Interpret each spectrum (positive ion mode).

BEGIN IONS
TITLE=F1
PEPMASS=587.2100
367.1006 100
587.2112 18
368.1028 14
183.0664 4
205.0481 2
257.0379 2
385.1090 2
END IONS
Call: Tentative composition C28H36NaO12+. RT = 6.1 min

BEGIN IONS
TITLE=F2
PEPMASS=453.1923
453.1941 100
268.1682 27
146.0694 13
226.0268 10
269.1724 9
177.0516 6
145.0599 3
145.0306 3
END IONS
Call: C22H30N4NaO3S+; most likely C22H30N4O3S as [M+Na]+. No structure assigned. This ion alone may not settle the call. RT = 5.6 min.
Fragment ions: 145.0599 C5H9N2O3+ | 146.0694 C6H9N3Na+ | 177.0516 C8H10NaO3+ | 453.1941 C22H30N4NaO3S+ precursor

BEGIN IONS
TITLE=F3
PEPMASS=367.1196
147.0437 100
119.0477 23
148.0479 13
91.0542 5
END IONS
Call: Tentative composition C21H19O6+. RT = 5.1 min.
Fragment ions: 91.0542 C7H7+ | 147.0437 C9H7O2+

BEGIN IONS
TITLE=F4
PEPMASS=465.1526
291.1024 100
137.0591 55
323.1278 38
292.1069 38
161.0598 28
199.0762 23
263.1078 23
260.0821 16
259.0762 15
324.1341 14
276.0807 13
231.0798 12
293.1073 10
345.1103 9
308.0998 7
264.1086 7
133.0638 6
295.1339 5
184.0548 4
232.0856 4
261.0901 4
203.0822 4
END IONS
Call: Tentatively Dimeric coniferyl acetate, COc1cc(C2Oc3c(OC)cc(C=CCOC(C)=O)cc3C2COC(C)=O)ccc1O (C24H26O8, [M+Na]+). RT = 6.0 min.
Fragment ions: 133.0638 C9H9O+ | 137.0591 C8H9O2+ | 161.0598 C10H9O2+ | 199.0762 C13H11O2+ | 231.0798 C17H11O+ | 259.0762 C18H11O2+ | 260.0821 C18H12O2+• | 261.0901 C18H13O2+ | 263.1078 C18H15O2+ | 291.1024 C19H15O3+ (loss of C5H11NaO5) | 295.1339 C19H19O3+ (loss of C5H7NaO5) | 323.1278 C20H19O4+ (loss of C4H7NaO4) | 345.1103 C20H18NaO4+ (loss of C4H8O4)
Structure candidates for C24H26O8 [M+Na]+, most likely first: Dimeric coniferyl acetate, COc1cc(C2Oc3c(OC)cc(C=CCOC(C)=O)cc3C2COC(C)=O)ccc1O, p=0.63 | other, p=0.37

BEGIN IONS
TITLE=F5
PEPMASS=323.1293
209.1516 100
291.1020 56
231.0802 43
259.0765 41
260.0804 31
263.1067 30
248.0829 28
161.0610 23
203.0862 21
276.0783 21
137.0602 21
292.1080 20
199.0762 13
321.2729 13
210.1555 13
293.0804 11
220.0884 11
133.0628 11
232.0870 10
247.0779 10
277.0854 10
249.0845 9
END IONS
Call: Ion formula C20H19O4+; adduct and structure open. RT = 6.0 min.
Fragment ions: 137.0602 C8H9O2+ (loss of C12H10O2) | 199.0762 C13H11O2+ (loss of C7H8O2) | 203.0862 C16H11+ (loss of C4H8O4) | 220.0884 C16H12O+• | 231.0802 C17H11O+ (loss of C3H8O3) | 248.0829 C17H12O2+• | 259.0765 C18H11O2+ (loss of C2H8O2) | 263.1067 C18H15O2+ (loss of C2H4O2) | 276.0783 C18H12O3+• | 277.0854 C18H13O3+ (loss of C2H6O) | 291.1020 C19H15O3+ (loss of CH4O) | 293.0804 C18H13O4+ (loss of C2H6)

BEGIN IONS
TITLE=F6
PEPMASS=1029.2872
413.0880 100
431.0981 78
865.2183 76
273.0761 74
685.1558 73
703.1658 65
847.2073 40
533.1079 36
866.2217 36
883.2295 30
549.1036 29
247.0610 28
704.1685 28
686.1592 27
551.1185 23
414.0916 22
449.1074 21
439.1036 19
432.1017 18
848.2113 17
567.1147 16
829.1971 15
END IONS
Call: Tentative composition C48H53O25+. RT = 4.2 min.
Fragment ions: 247.0610 C13H11O5+ | 273.0761 C15H13O5+ | 413.0880 C21H17O9+ | 431.0981 C21H19O10+ | 439.1036 C23H19O9+ | 449.1074 C21H21O11+ | 567.1147 C28H23O13+ | 685.1558 C36H29O14+ | 703.1658 C36H31O15+ | 847.2073 C42H39O19+ (loss of C6H14O6) | 865.2183 C42H41O20+ (loss of C6H12O5) | 883.2295 C42H43O21+ (loss of C6H10O4)

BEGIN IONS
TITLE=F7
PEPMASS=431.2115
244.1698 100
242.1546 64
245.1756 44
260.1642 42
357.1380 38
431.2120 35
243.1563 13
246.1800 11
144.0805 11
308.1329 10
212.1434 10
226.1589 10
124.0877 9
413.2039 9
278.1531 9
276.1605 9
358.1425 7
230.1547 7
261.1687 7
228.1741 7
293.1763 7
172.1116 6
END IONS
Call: C22H31N4O3S+; most likely C22H30N4O3S as [M+H]+. No structure assigned. RT = 5.6 min.
Fragment ions: 124.0877 C6H10N3+ | 144.0805 C10H10N+ | 172.1116 C12H14N+ | 212.1434 C15H18N+ | 226.1589 C16H20N+ | 228.1741 C16H22N+ | 230.1547 C15H20NO+ | 242.1546 C16H20NO+ (loss of C6H11N3O2S) | 244.1698 C16H22NO+ (loss of C6H9N3O2S) | 260.1642 C16H22NO2+ (loss of C6H9N3OS) | 276.1605 C16H22NO3+ (loss of C6H9N3S) | 293.1763 C18H21N4+ (loss of C4H10O3S) | 308.1329 C16H22NO3S+ (loss of C6H9N3) | 357.1380 C18H21N4O2S+ (loss of C4H10O) | 431.2120 C22H31N4O3S+ precursor

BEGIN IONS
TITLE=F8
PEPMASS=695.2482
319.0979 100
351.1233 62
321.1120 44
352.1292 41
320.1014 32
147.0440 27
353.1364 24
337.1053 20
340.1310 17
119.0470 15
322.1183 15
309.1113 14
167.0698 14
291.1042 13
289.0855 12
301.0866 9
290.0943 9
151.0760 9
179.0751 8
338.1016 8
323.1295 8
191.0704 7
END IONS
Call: By mass alone: 151.0760 C9H11O2+. Formula candidates: C38H40NaO11+ (94% of fragment height). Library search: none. RT = 5.6 min

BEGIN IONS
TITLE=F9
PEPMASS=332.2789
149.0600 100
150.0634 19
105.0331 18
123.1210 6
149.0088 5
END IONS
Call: Tentative composition C18H38NO4+. RT = 4.8 min

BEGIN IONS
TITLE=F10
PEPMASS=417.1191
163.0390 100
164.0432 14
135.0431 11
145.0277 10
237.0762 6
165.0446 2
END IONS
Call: Tentatively O=C(C=Cc1ccc(O)c(O)c1)OCC(O)COC(=O)C=Cc1ccc(O)c(O)c1 or a related isomer (C21H20O9, [M+H]+). RT = 4.5 min.
Fragment ions: 135.0431 C8H7O2+ | 145.0277 C9H5O2+ | 163.0390 C9H7O3+ | 237.0762 C12H13O5+ (loss of C9H8O4)
Structure candidates for C21H20O9 [M+H]+, most likely first: O=C(C=Cc1ccc(O)c(O)c1)OCC(O)COC(=O)C=Cc1ccc(O)c(O)c1, p=0.31 | O=C(C=Cc1ccc(O)c(O)c1)OCC(CO)OC(=O)C=Cc1ccc(O)c(O)c1, p=0.14 | other, p=0.55

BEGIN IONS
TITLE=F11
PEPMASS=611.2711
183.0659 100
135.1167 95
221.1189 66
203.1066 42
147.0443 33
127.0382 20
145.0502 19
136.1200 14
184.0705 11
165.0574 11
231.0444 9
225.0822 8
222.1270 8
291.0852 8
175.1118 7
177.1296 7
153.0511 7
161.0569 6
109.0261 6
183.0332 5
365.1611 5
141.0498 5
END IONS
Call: Tentative composition C30H43O13+. RT = 6.1 min.
Fragment ions: 127.0382 C6H7O3+ | 135.1167 C10H15+ | 145.0502 C6H9O4+ | 147.0443 C9H7O2+ | 175.1118 C12H15O+ | 183.0659 C9H11O4+ | 203.1066 C13H15O2+ | 291.0852 C15H15O6+ | 365.1611 C19H25O7+

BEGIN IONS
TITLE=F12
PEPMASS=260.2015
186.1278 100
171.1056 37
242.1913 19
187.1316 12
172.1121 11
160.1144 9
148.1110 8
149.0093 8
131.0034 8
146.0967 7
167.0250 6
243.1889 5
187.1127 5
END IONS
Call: Mass differences fit H2O to 242.1913. By mass alone: 172.1121 C12H14N+, 146.0967 C10H12N+. No confident formula. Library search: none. RT = 5.8 min

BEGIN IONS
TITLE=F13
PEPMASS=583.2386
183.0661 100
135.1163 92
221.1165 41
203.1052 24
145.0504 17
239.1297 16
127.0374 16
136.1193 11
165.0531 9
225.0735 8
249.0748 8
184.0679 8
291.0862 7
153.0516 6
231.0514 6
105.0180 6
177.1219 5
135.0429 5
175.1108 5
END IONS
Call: By mass alone: 135.1163 C10H15+, 105.0180 C3H5O4+. No confident formula. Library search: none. RT = 5.2 min

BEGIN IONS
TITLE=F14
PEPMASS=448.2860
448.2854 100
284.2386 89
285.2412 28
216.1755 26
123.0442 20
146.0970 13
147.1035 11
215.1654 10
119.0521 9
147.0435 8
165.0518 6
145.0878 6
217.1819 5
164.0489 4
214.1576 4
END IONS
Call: Formula candidates: C29H38NO3+ (74% of fragment height). The first would be C29H37NO3 as [M+H]+. Assuming C29H38NO3+: assigned ions: 284.2386 C20H30N+, 216.1755 C15H22N+, 147.0435 C9H7O2+, 146.0970 C10H12N+, 123.0442 C7H7O2+. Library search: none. RT = 5.8 min

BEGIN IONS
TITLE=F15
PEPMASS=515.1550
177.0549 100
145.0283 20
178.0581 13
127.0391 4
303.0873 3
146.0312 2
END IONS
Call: C26H27O11+; most likely C26H26O11 as [M+H]+. No structure assigned. RT = 4.3 min.
Fragment ions: 127.0391 C6H7O3+ | 145.0283 C9H5O2+ | 177.0549 C10H9O3+
Structure candidates for C26H28O12 [M+H-H2O]+, most likely first: COc1cc(C=CC(=O)OC2C(O)C(O)C(O)C(OC(=O)C=Cc3ccc(O)c(OC)c3)C2O)ccc1O, p=0.09 | COc1cc(C=CC(=O)OC2C(O)C(O)C(OC(=O)C=Cc3ccc(O)c(OC)c3)C(O)C2O)ccc1O, p=0.06 | other, p=0.85

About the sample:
Source given for the study: food metagenome
Mass spectrometer: maXis
This injection: method: dilution 1x; material: lemon grass
Study: GFOP - subsets - Qemistree
MassIVE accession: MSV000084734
